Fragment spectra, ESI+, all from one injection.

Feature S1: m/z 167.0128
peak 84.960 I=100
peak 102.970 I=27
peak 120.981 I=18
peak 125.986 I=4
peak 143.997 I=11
Likely inorganic or metal-containing ion. Retention 552 s.

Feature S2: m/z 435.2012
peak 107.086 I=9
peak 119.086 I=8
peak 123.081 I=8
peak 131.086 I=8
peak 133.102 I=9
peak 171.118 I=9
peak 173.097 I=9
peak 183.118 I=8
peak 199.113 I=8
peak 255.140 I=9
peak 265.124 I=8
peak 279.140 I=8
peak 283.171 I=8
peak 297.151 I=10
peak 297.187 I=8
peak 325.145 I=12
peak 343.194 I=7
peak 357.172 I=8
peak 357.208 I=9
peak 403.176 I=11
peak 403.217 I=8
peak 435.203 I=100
Ion formula C23H31O8+; adduct and structure open. This scan alone may not settle the call. Retention 555 s.

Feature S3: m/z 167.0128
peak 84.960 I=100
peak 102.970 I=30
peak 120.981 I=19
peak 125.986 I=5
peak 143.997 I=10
Likely inorganic or metal-containing ion. Retention 558 s.

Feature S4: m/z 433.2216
peak 107.086 I=16 [C8H11+]
peak 119.086 I=22 [C9H11+]
peak 121.102 I=16 [C9H13+]
peak 143.086 I=15 [C11H11+]
peak 145.101 I=15 [C11H13+]
peak 157.102 I=21 [C12H13+]
peak 161.096 I=15 [C11H13O+]
peak 209.133 I=15 [C16H17+]
peak 225.127 I=18 [C16H17O+]
peak 281.154 I=17 [C19H21O2+]
peak 295.169 I=21 [C20H23O2+]
peak 309.185 I=17 [C21H25O2+]
peak 323.163 I=16
peak 337.179 I=18 [C22H25O3+ (loss of C2H8O4)]
peak 355.192 I=26
peak 359.186 I=17
peak 373.202 I=20
peak 383.187 I=17
peak 401.157 I=17
peak 401.197 I=19 [C23H29O6+ (loss of CH4O)]
peak 415.211 I=21 [C24H31O6+ (loss of H2O)]
peak 433.227 I=100 [C24H33O7+ (precursor)]
Ion formula C24H33O7+; adduct and structure open. Retention 558 s.

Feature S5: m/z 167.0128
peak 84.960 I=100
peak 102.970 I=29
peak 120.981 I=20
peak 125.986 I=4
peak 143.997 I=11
Likely inorganic or metal-containing ion. Retention 564 s.

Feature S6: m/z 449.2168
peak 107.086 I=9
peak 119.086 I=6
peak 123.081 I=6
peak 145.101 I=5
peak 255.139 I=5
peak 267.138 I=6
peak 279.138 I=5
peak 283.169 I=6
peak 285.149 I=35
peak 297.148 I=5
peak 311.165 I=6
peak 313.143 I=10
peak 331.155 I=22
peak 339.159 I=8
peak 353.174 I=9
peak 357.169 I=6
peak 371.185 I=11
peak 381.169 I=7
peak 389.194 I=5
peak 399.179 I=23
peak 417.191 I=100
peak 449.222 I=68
Tentative formulas, best first: C24H33O8+, score 0.81. Top candidate: [M+H]+ of C24H32O8. If C24H33O8+: fragment formulas: 417.191 C23H29O7+, 399.179 C23H27O6+, 381.169 C23H25O5+, 371.185 C22H27O5+, 357.169 C21H25O5+, 339.159 C21H23O4+, 331.155 C19H23O5+, 313.143 C19H21O4+, 311.165 C20H23O3+, 297.148 C19H21O3+, 285.149 C18H21O3+, 283.169 C19H23O2+, 267.138 C18H19O2+, 255.139 C17H19O2+, 145.101 C11H13+, 123.081 C8H11O+, 119.086 C9H11+, 107.086 C8H11+. Precursor loses CH4O to 417.191. Retention 566 s.

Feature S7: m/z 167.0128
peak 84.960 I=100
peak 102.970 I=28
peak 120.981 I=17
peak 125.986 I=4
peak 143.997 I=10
Likely inorganic or metal-containing ion. Retention 570 s.

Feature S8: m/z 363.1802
peak 107.085 I=27 [C8H11+]
peak 145.101 I=22 [C11H13+]
peak 157.101 I=23 [C12H13+]
peak 171.117 I=23 [C13H15+]
peak 183.117 I=22 [C14H15+]
peak 199.148 I=21 [C15H19+]
peak 225.128 I=29 [C16H17O+]
peak 229.123 I=31 [C15H17O2+]
peak 243.138 I=42 [C16H19O2+]
peak 249.110 I=22
peak 257.154 I=29 [C17H21O2+]
peak 271.133 I=36 [C17H19O3+ (loss of C3H8O3)]
peak 271.170 I=22 [C18H23O2+ (loss of C2H4O4)]
peak 285.148 I=42 [C18H21O3+ (loss of C2H6O3)]
peak 285.184 I=32 [C19H25O2+ (loss of CH2O4)]
peak 303.160 I=39
peak 313.143 I=23 [C19H21O4+ (loss of CH6O2)]
peak 331.154 I=33 [C19H23O5+ (loss of CH4O)]
peak 331.191 I=23
peak 345.172 I=24
peak 345.206 I=28
peak 363.178 I=100 [C20H27O6+ (precursor)]
C20H27O6+; most likely C20H26O6 as [M+H]+. No structure assigned. Retention 573 s.

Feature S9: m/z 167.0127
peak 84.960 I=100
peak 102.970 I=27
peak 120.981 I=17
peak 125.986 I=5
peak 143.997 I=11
Likely inorganic or metal-containing ion. Retention 582 s.

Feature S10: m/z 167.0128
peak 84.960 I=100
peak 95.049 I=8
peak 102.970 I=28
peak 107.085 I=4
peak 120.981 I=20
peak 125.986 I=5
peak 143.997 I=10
Likely inorganic or metal-containing ion. Retention 588 s.

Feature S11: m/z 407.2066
peak 107.085 I=26 [C8H11+]
peak 119.086 I=18 [C9H11+]
peak 145.101 I=20 [C11H13+]
peak 159.117 I=18 [C12H15+]
peak 173.097 I=19 [C12H13O+]
peak 187.112 I=18 [C13H15O+]
peak 213.128 I=24 [C15H17O+]
peak 229.123 I=20
peak 241.123 I=23 [C16H17O2+]
peak 255.138 I=24 [C17H19O2+]
peak 269.153 I=37 [C18H21O2+]
peak 283.133 I=19
peak 283.170 I=18 [C19H23O2+]
peak 287.165 I=23 [C18H23O3+]
peak 297.149 I=21 [C19H21O3+]
peak 301.145 I=21
peak 311.164 I=19 [C20H23O3+ (loss of C2H8O4)]
peak 315.159 I=28 [C19H23O4+ (loss of C3H8O3)]
peak 329.175 I=24 [C20H25O4+ (loss of C2H6O3)]
peak 347.186 I=23 [C20H27O5+ (loss of C2H4O2)]
peak 375.179 I=29
peak 407.208 I=100 [C22H31O7+ (precursor)]
C22H31O7+; most likely C22H30O7 as [M+H]+. No structure assigned. Retention 590 s.

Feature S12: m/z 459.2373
peak 81.070 I=13 [C6H9+]
peak 91.054 I=16 [C7H7+]
peak 95.086 I=22 [C7H11+]
peak 105.070 I=15 [C8H9+]
peak 107.086 I=19 [C8H11+]
peak 109.065 I=14 [C7H9O+]
peak 109.102 I=20 [C8H13+]
peak 119.085 I=17 [C9H11+]
peak 121.101 I=22 [C9H13+]
peak 133.101 I=21 [C10H13+]
peak 135.080 I=14 [C9H11O+]
peak 157.101 I=15 [C12H13+]
peak 159.117 I=13 [C12H15+]
peak 171.117 I=18 [C13H15+]
peak 173.096 I=16 [C12H13O+]
peak 187.112 I=15 [C13H15O+]
peak 209.133 I=14 [C16H17+]
peak 254.248 I=100
peak 353.174 I=16 [C22H25O4+]
peak 399.218 I=18 [C24H31O5+ (loss of C2H4O2)]
peak 427.211 I=14 [C25H31O6+ (loss of CH4O)]
peak 441.224 I=19
C26H35O7+; most likely C26H34O7 as [M+H]+. No structure assigned. Retention 599 s.
Possible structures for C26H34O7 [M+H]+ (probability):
  Berkeleyone C, C=C(C)C1=CCC2(C)C(CC3(C)C(=C)C2(C(=O)OC)C(=O)C(C)(O)C3=O)C1(C)CCC(=O)O 0.06
  Aperterpene N, C=C1CC2C3(C)CCC(=O)C(C)(C)C3C(=O)CC2(C)C2(C(=O)OC)C(=O)C(C)(O)C(=O)C12C 0.05
  Asperterpene M, C=C1CC2C3(C)CCC(=O)C(C)(C)C3C(=O)CC2(C)C2(C(=O)OC)C(=O)C(C)OC(=O)C12C 0.05
  none of these 0.84

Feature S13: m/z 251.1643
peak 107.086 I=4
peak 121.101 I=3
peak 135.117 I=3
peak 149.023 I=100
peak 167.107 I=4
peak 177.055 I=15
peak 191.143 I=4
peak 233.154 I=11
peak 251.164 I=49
C15H23O3+; most likely C15H22O3 as [M+H]+. No structure assigned. Much of the strong signal is not assigned to this ion. Retention 607 s.

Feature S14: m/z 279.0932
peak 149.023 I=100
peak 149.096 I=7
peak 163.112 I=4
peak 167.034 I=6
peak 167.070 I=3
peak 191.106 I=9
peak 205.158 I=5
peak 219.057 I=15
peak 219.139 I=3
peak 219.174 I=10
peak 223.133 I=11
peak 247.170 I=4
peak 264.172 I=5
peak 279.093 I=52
Ion formula C18H16OP+; adduct and structure open. This scan alone may not settle the call. Retention 610 s.

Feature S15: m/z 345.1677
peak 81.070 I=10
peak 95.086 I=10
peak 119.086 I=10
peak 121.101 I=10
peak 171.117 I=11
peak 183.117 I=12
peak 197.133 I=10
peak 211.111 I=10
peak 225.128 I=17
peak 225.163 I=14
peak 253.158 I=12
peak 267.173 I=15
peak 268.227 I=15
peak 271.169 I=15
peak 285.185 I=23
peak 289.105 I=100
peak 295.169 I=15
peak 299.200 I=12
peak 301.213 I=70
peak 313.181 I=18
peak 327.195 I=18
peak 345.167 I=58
Probably not a sample metabolite as such: calcium adduct ion, CaC18H29N2S+. Retention 617 s.

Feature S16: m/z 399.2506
peak 81.070 I=6 [C6H9+]
peak 83.086 I=26 [C6H11+]
peak 91.054 I=7 [C7H7+]
peak 93.070 I=9 [C7H9+]
peak 95.086 I=8 [C7H11+]
peak 98.984 I=17 [H4O4P+]
peak 101.096 I=32 [C6H13O+]
peak 107.086 I=5 [C8H11+]
peak 109.101 I=9 [C8H13+]
peak 121.101 I=9 [C9H13+]
peak 133.102 I=5 [C10H13+]
peak 143.010 I=18 [C2H8O5P+]
peak 147.117 I=5 [C11H15+]
peak 199.073 I=90 [C6H16O5P+]
peak 277.217 I=11
peak 296.295 I=5
peak 299.162 I=31 [C12H28O6P+]
peak 357.146 I=17
peak 358.150 I=100
peak 367.190 I=6
peak 381.311 I=6
peak 399.254 I=9 [C18H40O7P+ (precursor)]
Ion formula C18H40O7P+; adduct and structure open. Class: Organic phosphoric acids and derivatives. Retention 633 s.

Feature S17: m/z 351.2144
peak 81.070 I=9 [C6H9+]
peak 93.070 I=6 [C7H9+]
peak 95.085 I=9 [C7H11+]
peak 99.044 I=23 [C5H7O2+]
peak 105.070 I=6 [C8H9+]
peak 107.086 I=7 [C8H11+]
peak 109.101 I=8 [C8H13+]
peak 121.065 I=6 [C8H9O+]
peak 121.101 I=6 [C9H13+]
peak 123.081 I=9 [C8H11O+]
peak 123.117 I=5 [C9H15+]
peak 133.101 I=8 [C10H13+]
peak 145.101 I=8 [C11H13+]
peak 147.117 I=7 [C11H15+]
peak 171.116 I=7 [C13H15+]
peak 241.159 I=7 [C17H21O+]
peak 259.169 I=9 [C17H23O2+ (loss of CH9NaO3)]
peak 291.197 I=7
peak 301.215 I=9
peak 319.226 I=7
peak 333.242 I=7
peak 351.214 I=100 [C18H32NaO5+ (precursor)]
C18H32NaO5+; most likely C18H32O5 as [M+Na]+. No structure assigned. Another ion of the same compound would help confirm this. Retention 633 s.

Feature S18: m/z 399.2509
peak 83.086 I=27 [C6H11+]
peak 95.086 I=12 [C7H11+]
peak 98.984 I=23 [H4O4P+]
peak 101.096 I=30 [C6H13O+]
peak 109.101 I=12 [C8H13+]
peak 119.086 I=8 [C9H11+]
peak 123.117 I=7 [C9H15+]
peak 133.101 I=7 [C10H13+]
peak 143.010 I=9 [C2H8O5P+]
peak 149.096 I=7 [C10H13O+]
peak 159.079 I=7
peak 171.117 I=8 [C13H15+]
peak 173.132 I=6 [C13H17+]
peak 183.117 I=6 [C14H15+]
peak 199.073 I=91 [C6H16O5P+]
peak 299.163 I=30
peak 339.196 I=10
peak 339.234 I=8
peak 357.147 I=19
peak 358.150 I=100
peak 367.187 I=7
peak 381.242 I=7
Ion formula C18H40O7P+; adduct and structure open. Class: Organic phosphoric acids and derivatives. Retention 639 s.

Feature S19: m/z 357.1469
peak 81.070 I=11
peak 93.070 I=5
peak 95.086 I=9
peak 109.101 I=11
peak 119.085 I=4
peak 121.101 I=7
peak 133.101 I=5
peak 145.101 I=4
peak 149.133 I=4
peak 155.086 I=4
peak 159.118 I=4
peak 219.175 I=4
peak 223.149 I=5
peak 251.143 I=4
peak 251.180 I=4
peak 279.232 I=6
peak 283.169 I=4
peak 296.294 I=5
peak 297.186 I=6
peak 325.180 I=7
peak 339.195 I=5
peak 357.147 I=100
Small ions: 155.086 C12H11+, 149.133 C11H17+, 145.101 C11H13+, 133.101 C10H13+, 121.101 C9H13+, 119.085 C9H11+, 109.101 C8H13+, 95.086 C7H11+, 93.070 C7H9+, 81.070 C6H9+. Retention 639 s.

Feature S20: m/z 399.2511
peak 83.086 I=29 [C6H11+]
peak 93.070 I=8 [C7H9+]
peak 95.086 I=7 [C7H11+]
peak 98.984 I=19 [H4O4P+]
peak 101.096 I=37 [C6H13O+]
peak 105.070 I=7 [C8H9+]
peak 107.085 I=11 [C8H11+]
peak 109.065 I=10 [C7H9O+]
peak 109.101 I=10 [C8H13+]
peak 111.044 I=7 [C6H7O2+]
peak 121.102 I=7 [C9H13+]
peak 123.041 I=7
peak 143.011 I=16 [C2H8O5P+]
peak 159.117 I=7 [C12H15+]
peak 199.073 I=100 [C6H16O5P+]
peak 253.158 I=8
peak 287.126 I=14 [C10H24O7P+]
peak 299.162 I=48 [C12H28O6P+]
peak 310.310 I=20
peak 358.150 I=25
peak 367.187 I=8
peak 381.245 I=8
Likely Tri(butoxyethyl)phosphate, CCCCOCCOP(=O)(OCCOCCCC)OCCOCCCC (C18H39O7P, [M+H]+). Class: Organic phosphoric acids and derivatives. Retention 647 s.
Possible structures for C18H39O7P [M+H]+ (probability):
  Tri(butoxyethyl)phosphate, CCCCOCCOP(=O)(OCCOCCCC)OCCOCCCC 0.89
  none of these 0.11

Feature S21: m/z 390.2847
peak 83.049 I=17 [C5H7O+]
peak 93.070 I=24 [C7H9+]
peak 95.086 I=79 [C7H11+]
peak 97.065 I=17 [C6H9O+]
peak 101.060 I=25 [C5H9O2+]
peak 109.101 I=57 [C8H13+]
peak 111.044 I=76 [C6H7O2+]
peak 113.096 I=47 [C7H13O+]
peak 115.075 I=77 [C6H11O2+]
peak 119.085 I=19 [C9H11+]
peak 129.054 I=67 [C6H9O3+]
peak 135.117 I=24 [C10H15+]
peak 137.096 I=81 [C9H13O+]
peak 143.070 I=48 [C7H11O3+]
peak 147.065 I=19 [C6H11O4+]
peak 153.127 I=36 [C10H17O+]
peak 161.081 I=68 [C7H13O4+]
peak 163.148 I=23 [C12H19+]
peak 169.122 I=26 [C10H17O2+]
peak 185.153 I=32 [C11H21O2+]
peak 187.133 I=100 [C10H19O3+]
peak 213.185 I=19 [C13H25O2+]
Ion formula C20H40NO6+; adduct and structure open. This scan alone may not settle the call. Retention 651 s.

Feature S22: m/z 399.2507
peak 81.070 I=8 [C6H9+]
peak 83.086 I=32 [C6H11+]
peak 93.070 I=9 [C7H9+]
peak 95.085 I=17 [C7H11+]
peak 97.065 I=7 [C6H9O+]
peak 98.984 I=12 [H4O4P+]
peak 101.096 I=29 [C6H13O+]
peak 105.070 I=9 [C8H9+]
peak 109.101 I=14 [C8H13+]
peak 121.101 I=8 [C9H13+]
peak 123.042 I=6
peak 123.117 I=7 [C9H15+]
peak 143.010 I=13 [C2H8O5P+]
peak 145.101 I=7 [C11H13+]
peak 157.101 I=8 [C12H13+]
peak 163.074 I=7
peak 199.073 I=100 [C6H16O5P+]
peak 287.125 I=10 [C10H24O7P+]
peak 299.161 I=29 [C12H28O6P+]
peak 310.311 I=9
peak 339.231 I=8
peak 399.256 I=15
Likely Tri(butoxyethyl)phosphate, CCCCOCCOP(=O)(OCCOCCCC)OCCOCCCC (C18H39O7P, [M+H]+). Retention 655 s.
Possible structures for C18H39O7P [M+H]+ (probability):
  Tri(butoxyethyl)phosphate, CCCCOCCOP(=O)(OCCOCCCC)OCCOCCCC 0.84
  none of these 0.16

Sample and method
Source given for the study: environmental samples
Acquired on: Q Exactive
Preparation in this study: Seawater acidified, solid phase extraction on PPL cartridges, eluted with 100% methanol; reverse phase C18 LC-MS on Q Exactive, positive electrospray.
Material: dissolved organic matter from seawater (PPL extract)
Setting: Station M
Method: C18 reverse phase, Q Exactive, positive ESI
Extract: solid phase extraction (PPL), methanol
Project: Lab ETNP 2017 and 2018
Tags: DOM, marine metabolomes
